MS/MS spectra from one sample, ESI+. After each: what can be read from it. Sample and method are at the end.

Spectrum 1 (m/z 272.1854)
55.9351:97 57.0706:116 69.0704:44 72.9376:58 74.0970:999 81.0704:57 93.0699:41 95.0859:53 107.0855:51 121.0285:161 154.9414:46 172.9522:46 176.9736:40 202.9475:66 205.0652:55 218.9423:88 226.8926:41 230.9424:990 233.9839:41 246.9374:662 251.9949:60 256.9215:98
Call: Composition C14H26NO4+; not identified further. Some main peaks are unassigned, so the spectrum may be mixed. Eluted at 89 s.

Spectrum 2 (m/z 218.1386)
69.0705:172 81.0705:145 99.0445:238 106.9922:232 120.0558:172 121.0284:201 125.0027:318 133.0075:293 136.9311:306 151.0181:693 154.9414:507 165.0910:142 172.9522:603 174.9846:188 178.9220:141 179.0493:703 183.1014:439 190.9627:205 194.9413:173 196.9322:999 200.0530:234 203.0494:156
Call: Tentative composition C10H20NO4+. Some main peaks are unassigned, so the spectrum may be mixed. Eluted at 85 s.

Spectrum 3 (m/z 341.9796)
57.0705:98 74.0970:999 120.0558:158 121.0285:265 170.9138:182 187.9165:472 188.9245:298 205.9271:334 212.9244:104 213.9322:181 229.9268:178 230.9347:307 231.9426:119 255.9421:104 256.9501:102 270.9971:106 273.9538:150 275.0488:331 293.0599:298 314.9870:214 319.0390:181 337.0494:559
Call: Likely inorganic or metal-containing ion. Eluted at 89 s.

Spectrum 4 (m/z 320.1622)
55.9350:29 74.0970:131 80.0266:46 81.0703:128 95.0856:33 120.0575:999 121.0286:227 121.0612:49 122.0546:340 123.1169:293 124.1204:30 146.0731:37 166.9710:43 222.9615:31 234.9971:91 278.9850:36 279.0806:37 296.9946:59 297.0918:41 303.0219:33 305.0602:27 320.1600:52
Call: By mass alone: 123.1169 C9H15+, 81.0703 C6H9+, 74.0970 C4H12N+. Eluted at 88 s.

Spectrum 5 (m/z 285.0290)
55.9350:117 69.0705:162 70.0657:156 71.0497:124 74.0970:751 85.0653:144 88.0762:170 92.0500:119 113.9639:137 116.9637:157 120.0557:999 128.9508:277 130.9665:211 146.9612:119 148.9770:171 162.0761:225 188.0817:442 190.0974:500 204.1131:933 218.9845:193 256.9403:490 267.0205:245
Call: Probably not a sample metabolite as such: iron adduct ion, FeC10H15NO5+. This scan alone may not settle the call. Eluted at 86 s.

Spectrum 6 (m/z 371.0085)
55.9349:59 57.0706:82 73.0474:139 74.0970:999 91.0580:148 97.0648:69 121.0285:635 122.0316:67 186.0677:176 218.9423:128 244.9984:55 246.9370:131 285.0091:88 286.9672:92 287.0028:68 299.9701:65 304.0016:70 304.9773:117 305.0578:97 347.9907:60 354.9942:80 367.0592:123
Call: By mass alone: 97.0648 C6H9O+, 74.0970 C4H12N+. Eluted at 91 s.

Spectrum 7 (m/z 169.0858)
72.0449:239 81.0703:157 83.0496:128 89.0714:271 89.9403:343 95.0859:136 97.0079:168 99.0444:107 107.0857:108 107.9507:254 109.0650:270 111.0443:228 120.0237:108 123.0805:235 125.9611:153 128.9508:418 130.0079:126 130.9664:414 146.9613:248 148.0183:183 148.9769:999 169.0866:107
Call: Ion C9H13O3+, likely [M+H]+ of C9H12O3; structure open. Some main peaks are unassigned, so the spectrum may be mixed. Eluted at 90 s.

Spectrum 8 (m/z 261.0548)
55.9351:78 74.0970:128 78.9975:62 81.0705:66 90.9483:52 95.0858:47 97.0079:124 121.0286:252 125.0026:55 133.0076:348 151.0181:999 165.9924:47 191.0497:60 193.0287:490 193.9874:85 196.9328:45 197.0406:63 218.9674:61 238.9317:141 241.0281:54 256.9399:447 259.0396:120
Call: By mass alone: 81.0705 C6H9+. Eluted at 90 s.

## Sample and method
Source given for the study: environmental samples
Acquired on: Q Exactive HF
Study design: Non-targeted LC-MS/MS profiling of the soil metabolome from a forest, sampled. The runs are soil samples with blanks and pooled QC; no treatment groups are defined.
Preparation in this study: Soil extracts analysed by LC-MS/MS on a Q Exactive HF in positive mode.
Run details: setting: forest; material: forest soil; method: positive mode LC-MS/MS, Q Exactive HF
Dataset: Tuebingen Forest Soil Meta-Metabolome
